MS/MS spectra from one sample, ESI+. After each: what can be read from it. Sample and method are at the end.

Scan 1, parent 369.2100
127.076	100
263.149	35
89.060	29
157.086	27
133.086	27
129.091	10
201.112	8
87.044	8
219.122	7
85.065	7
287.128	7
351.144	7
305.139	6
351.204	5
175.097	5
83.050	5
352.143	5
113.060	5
Fragments with one fitting formula: 157.086 C8H13O3+, 133.086 C6H13O3+, 129.091 C7H13O2+, 127.076 C7H11O2+, 89.060 C4H9O2+, 87.044 C4H7O2+, 85.065 C5H9O+, 83.050 C5H7O+. Possible markers: 133.086 (polyethylene glycol unit), 89.060 (polyethylene glycol unit). No confident formula. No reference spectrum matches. It comes off at 4.2 min.

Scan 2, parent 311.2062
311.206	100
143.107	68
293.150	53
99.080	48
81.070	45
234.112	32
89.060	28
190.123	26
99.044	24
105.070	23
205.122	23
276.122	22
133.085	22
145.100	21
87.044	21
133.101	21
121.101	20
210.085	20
Likely formula C14H30O7 ([M+H]+, ion C14H31O7+). This scan alone may not settle the call. Confidence 0.91. It comes off at 4.2 min.
Peak formulas, by exact mass: 81.070: C6H9+; 87.044: C4H7O2+; 89.060: C4H9O2+; 99.044: C5H7O2+; 99.080: C6H11O+; 105.070: C8H9+; 121.101: C9H13+; 133.085: C6H13O3+; 133.101: C10H13+; 143.107: C8H15O2+; 145.100: C11H13+; 311.206: precursor

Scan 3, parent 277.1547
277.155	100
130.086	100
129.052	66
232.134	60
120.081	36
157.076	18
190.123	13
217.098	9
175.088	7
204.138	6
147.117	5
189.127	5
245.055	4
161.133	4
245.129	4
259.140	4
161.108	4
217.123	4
Ion formula probably C15H21N2O3+. Confidence 0.76. It comes off at 4.4 min.
Peak formulas, by exact mass: 120.081: C8H10N+; 130.086: C6H12NO2+; 147.117: C11H15+; 157.076: C10H9N2+; 161.133: C12H17+; 175.088: C10H11N2O+; 189.127: C13H17O+ (C2H4N2O2 lost); 190.123: C12H16NO+ (C3H5NO2 lost); 204.138: C13H18NO+ (C2H3NO2 lost); 217.098: C12H13N2O2+ (C3H8O lost); 232.134: C14H18NO2+ (CH3NO lost); 245.129: C14H17N2O2+ (CH4O lost); 277.155: precursor

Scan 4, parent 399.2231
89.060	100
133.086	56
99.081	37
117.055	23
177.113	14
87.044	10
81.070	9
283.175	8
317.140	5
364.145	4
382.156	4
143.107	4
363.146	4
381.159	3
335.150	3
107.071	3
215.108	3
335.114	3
Likely formula C17H34O10 ([M+H]+, ion C17H35O10+). This scan alone may not settle the call. Confidence 0.88. It comes off at 4.4 min.
Peak formulas, by exact mass: 81.070: C6H9+; 87.044: C4H7O2+; 89.060: C4H9O2+; 99.081: C6H11O+; 117.055: C5H9O3+; 133.086: C6H13O3+; 177.113: C8H17O4+; 283.175: C12H27O7+
Structure candidates for C17H34O10 [M+H]+, most likely first: O=COCCOCCOCCOCCOCCOCCOCCOCCO (in silico), p=0.15; O=C(O)CCOCCOCCOCCOCCOCCOCCOCCO, p=0.07; other, p=0.78

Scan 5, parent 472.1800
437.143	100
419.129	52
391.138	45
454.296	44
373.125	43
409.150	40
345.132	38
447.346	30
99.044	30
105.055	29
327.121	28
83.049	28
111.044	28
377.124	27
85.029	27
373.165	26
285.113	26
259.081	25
Ion formula probably C21H30NO11+. This scan alone may not settle the call. Confidence 0.89. It comes off at 4.3 min.
Peak formulas, by exact mass: 83.049: C5H7O+; 85.029: C4H5O2+; 99.044: C5H7O2+; 105.055: C4H9O3+; 111.044: C6H7O2+; 259.081: C11H15O7+; 377.124: C19H21O8+ (C2H9NO3 lost); 391.138: C20H23O8+ (CH7NO3 lost); 409.150: C20H25O9+ (CH5NO2 lost)

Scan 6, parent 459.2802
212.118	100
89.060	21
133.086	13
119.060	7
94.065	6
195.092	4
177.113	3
Ion formula probably C20H43O11+. May be an in-source fragment. It comes off at 4.1 min.

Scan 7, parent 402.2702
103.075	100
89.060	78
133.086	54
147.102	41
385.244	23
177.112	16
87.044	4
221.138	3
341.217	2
[M+NH4]+ of C17H36O9, probably COCCOCCOCCOCCOCCOCCOCCOCCO. Class: Organooxygen compounds. Confidence 0.77. It comes off at 4.2 min.
Peak formulas, by exact mass: 89.060: C4H9O2+; 103.075: C5H11O2+ (*CCOCCOC); 133.086: C6H13O3+; 147.102: C7H15O3+ (*CCOCCOCCOC); 177.112: C8H17O4+; 385.244: C17H37O9+ (NH3 lost)
Structure candidates for C17H36O9 [M+NH4]+, most likely first: COCCOCCOCCOCCOCCOCCOCCOCCO, p=0.77; other, p=0.23

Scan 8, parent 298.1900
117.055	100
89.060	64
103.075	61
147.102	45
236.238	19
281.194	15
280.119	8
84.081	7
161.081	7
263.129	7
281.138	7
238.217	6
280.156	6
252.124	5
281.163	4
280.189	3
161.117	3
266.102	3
Fragments with one fitting formula: 147.102 C7H15O3+, 103.075 C5H11O2+, 89.060 C4H9O2+, 84.081 C5H10N+. Possible markers: 89.060 (polyethylene glycol unit). No confident formula. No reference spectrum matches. It comes off at 4.3 min.

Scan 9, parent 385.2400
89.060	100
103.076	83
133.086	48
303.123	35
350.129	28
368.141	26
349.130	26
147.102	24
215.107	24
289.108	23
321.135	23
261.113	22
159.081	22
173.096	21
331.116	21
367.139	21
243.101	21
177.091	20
Fragments with one fitting formula: 147.102 C7H15O3+, 133.086 C6H13O3+, 103.076 C5H11O2+, 89.060 C4H9O2+. Possible markers: 133.086 (polyethylene glycol unit), 89.060 (polyethylene glycol unit). No confident formula. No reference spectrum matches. It comes off at 4.3 min.

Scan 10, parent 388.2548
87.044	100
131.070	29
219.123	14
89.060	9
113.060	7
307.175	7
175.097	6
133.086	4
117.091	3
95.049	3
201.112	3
[M+NH4]+ of C16H34O9; best candidate, uncertain: Octaethylene glycol, OCCOCCOCCOCCOCCOCCOCCOCCO. Class: Organooxygen compounds. Confidence 0.59. It comes off at 4.3 min.
Peak formulas, by exact mass: 87.044: C4H7O2+; 89.060: C4H9O2+; 113.060: C6H9O2+; 131.070: C6H11O3+; 133.086: C6H13O3+; 175.097: C8H15O4+; 307.175: C14H27O7+ (C2H11NO2 lost)
Structure candidates for C16H34O9 [M+NH4]+, most likely first: Octaethylene glycol, OCCOCCOCCOCCOCCOCCOCCOCCO, p=0.59; other, p=0.41

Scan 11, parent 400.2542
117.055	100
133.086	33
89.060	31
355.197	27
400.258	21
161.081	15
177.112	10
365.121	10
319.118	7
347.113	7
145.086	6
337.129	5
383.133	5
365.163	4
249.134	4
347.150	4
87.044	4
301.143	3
Likely formula C17H34O9 ([M+NH4]+, ion C17H38NO9+). Class: Carboxylic acids and derivatives. Confidence 0.83. It comes off at 4.1 min.
Peak formulas, by exact mass: 89.060: C4H9O2+; 117.055: C5H9O3+; 133.086: C6H13O3+; 145.086: C7H13O3+; 161.081: C7H13O4+; 177.112: C8H17O4+; 355.197: C15H31O9+ (C2H7N lost); 400.258: precursor
Structure candidates for C17H34O9 [M+NH4]+, most likely first: CCOCCOCCOCCOCCOCCOCCOCC(=O)OC, p=0.50; CCOC(=O)CCOCCOCCOCCOCCOCCOCCO, p=0.14; other, p=0.36

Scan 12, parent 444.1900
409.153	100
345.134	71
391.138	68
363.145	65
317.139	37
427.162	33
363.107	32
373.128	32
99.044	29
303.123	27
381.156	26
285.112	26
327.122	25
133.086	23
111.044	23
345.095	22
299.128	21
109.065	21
Neutral losses: H2O + NH3 to 409.153. Fragments with one fitting formula: 133.086 C6H13O3+, 111.044 C6H7O2+, 109.065 C7H9O+, 99.044 C5H7O2+. Possible markers: 133.086 (polyethylene glycol unit). No confident formula. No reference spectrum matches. It comes off at 4.2 min.

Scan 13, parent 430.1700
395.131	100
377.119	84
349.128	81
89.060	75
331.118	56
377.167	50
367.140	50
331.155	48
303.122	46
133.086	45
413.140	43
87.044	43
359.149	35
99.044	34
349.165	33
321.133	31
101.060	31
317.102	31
Composition C19H28NO10+; not identified further. Confidence 1.00. It comes off at 4.3 min.
Peak formulas, by exact mass: 87.044: C4H7O2+; 89.060: C4H9O2+; 99.044: C5H7O2+; 101.060: C5H9O2+; 133.086: C6H13O3+; 303.122: C17H19O5+; 317.102: C17H17O6+; 321.133: C17H21O6+; 331.118: C18H19O6+ (CH9NO4 lost); 349.128: C18H21O7+ (CH7NO3 lost); 367.140: C18H23O8+ (CH5NO2 lost)

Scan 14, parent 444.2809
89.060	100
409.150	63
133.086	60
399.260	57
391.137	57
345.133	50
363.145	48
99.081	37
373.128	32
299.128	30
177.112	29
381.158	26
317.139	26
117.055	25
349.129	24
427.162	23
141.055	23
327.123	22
Likely formula C19H38O10 ([M+NH4]+, ion C19H42NO10+). Some main peaks are unassigned, so the spectrum may be mixed. It comes off at 4.4 min.

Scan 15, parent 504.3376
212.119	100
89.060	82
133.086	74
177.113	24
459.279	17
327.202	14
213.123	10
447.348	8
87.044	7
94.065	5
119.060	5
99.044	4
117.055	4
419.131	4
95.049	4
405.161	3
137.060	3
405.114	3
Ion formula probably C22H50NO11+. Confidence 0.58. It comes off at 4.1 min.
Peak formulas, by exact mass: 87.044: C4H7O2+; 89.060: C4H9O2+; 99.044: C5H7O2+; 117.055: C5H9O3+; 133.086: C6H13O3+; 177.113: C8H17O4+; 327.202: C14H31O8+; 459.279: C20H43O11+ (C2H7N lost)
Structure candidates for C22H46O11 [M+NH4]+, most likely first: CCOCCOCCOCCOCCOCCOCCOCCOCCOCCOCCO, p=0.24; other, p=0.76

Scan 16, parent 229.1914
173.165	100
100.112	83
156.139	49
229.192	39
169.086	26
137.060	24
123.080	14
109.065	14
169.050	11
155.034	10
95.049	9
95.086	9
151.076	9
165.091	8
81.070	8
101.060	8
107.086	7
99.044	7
[M+H]+ of C12H24N2O2; best candidate, uncertain: N-[6-(propanoylamino)hexyl]propanamide, CCC(=O)NCCCCCCNC(=O)CC. Class: Carboxylic acids and derivatives. Confidence 0.52. It comes off at 4.2 min.
Peak formulas, by exact mass: 81.070: C6H9+; 95.049: C6H7O+; 95.086: C7H11+; 99.044: C5H7O2+; 100.112: C6H14N+; 101.060: C5H9O2+; 107.086: C8H11+; 109.065: C7H9O+; 123.080: C8H11O+; 156.139: C9H18NO+ (C3H7NO lost); 173.165: C9H21N2O+ (C3H4O lost); 229.192: precursor
Structure candidates for C12H24N2O2 [M+H]+, most likely first: N-[6-(propanoylamino)hexyl]propanamide, CCC(=O)NCCCCCCNC(=O)CC, p=0.52; other, p=0.48

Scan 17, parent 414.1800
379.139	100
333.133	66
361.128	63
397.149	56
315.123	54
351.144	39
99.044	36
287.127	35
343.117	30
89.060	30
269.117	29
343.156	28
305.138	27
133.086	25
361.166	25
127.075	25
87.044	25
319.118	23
Likely metal adduct ion. Confidence 0.60. It comes off at 4.3 min.

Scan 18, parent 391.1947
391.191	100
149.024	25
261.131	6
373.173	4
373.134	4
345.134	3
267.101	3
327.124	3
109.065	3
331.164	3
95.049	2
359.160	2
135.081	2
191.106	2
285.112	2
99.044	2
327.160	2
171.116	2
Fragments with one fitting formula: 135.081 C9H11O+, 109.065 C7H9O+, 99.044 C5H7O2+, 95.049 C6H7O+. No confident formula. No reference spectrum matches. It comes off at 4.3 min.

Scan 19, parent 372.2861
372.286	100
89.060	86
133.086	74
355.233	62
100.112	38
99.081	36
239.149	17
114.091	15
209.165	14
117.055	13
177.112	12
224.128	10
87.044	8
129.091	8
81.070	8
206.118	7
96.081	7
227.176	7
Likely formula C19H37N3O4 ([M+H]+, ion C19H38N3O4+). Confidence 0.83. It comes off at 4.1 min.
Peak formulas, by exact mass: 81.070: C6H9+; 87.044: C4H7O2+; 96.081: C6H10N+; 99.081: C6H11O+; 100.112: C6H14N+; 114.091: C6H12NO+; 117.055: C5H9O3+; 129.091: C7H13O2+; 209.165: C12H21N2O+; 227.176: C12H23N2O2+; 372.286: precursor

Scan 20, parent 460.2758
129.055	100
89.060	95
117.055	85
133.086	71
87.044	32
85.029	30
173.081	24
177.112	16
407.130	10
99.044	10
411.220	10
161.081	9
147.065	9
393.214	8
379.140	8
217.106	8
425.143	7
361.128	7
Ion formula probably C19H42NO11+. Confidence 0.51. It comes off at 4.3 min.
Peak formulas, by exact mass: 85.029: C4H5O2+; 87.044: C4H7O2+; 89.060: C4H9O2+; 99.044: C5H7O2+; 117.055: C5H9O3+; 129.055: C6H9O3+; 133.086: C6H13O3+; 147.065: C6H11O4+; 161.081: C7H13O4+; 173.081: C8H13O4+; 177.112: C8H17O4+

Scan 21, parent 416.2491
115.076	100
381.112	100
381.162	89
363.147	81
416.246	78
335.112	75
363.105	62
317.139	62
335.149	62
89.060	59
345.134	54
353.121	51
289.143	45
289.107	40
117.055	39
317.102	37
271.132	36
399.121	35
Fragments with one fitting formula: 117.055 C5H9O3+, 115.076 C6H11O2+, 89.060 C4H9O2+. Possible markers: 89.060 (polyethylene glycol unit). No confident formula. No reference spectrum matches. It comes off at 4.1 min.

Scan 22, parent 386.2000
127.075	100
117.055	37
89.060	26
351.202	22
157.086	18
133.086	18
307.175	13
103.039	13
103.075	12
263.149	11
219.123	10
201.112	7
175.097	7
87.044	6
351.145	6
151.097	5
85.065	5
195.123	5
Fragments with one fitting formula: 157.086 C8H13O3+, 151.097 C6H15O4+, 133.086 C6H13O3+, 127.075 C7H11O2+, 117.055 C5H9O3+, 103.075 C5H11O2+, 103.039 C4H7O3+, 89.060 C4H9O2+, 87.044 C4H7O2+. Possible markers: 133.086 (polyethylene glycol unit), 89.060 (polyethylene glycol unit). Candidate ion formulas, none certain: C19H32NO5S+ (81% of fragment height). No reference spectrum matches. It comes off at 4.2 min.

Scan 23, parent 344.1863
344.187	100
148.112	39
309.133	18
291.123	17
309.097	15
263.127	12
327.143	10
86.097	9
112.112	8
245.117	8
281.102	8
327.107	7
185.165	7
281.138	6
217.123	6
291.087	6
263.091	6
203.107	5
Ion formula probably C20H26NO4+. It comes off at 4.2 min.

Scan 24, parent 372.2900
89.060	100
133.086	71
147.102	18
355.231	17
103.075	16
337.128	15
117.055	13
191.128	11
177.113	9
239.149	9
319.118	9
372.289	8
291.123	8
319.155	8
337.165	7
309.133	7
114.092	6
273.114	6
Fragments with one fitting formula: 147.102 C7H15O3+, 133.086 C6H13O3+, 117.055 C5H9O3+, 114.092 C6H12NO+, 103.075 C5H11O2+, 89.060 C4H9O2+. Possible markers: 133.086 (polyethylene glycol unit), 89.060 (polyethylene glycol unit). No confident formula. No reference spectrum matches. It comes off at 4.3 min.

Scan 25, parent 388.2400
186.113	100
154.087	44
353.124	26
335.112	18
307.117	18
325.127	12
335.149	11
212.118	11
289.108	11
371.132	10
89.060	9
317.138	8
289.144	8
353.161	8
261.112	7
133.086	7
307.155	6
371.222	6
Fragments with one fitting formula: 154.087 C8H12NO2+, 133.086 C6H13O3+, 89.060 C4H9O2+. No confident formula. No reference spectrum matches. It comes off at 4.1 min.

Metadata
Source given for the study: environmental samples
Mass spectrometer: Q Exactive
Setting: coral reef, Moorea
Extract: solid-phase extraction (PPL)
Material: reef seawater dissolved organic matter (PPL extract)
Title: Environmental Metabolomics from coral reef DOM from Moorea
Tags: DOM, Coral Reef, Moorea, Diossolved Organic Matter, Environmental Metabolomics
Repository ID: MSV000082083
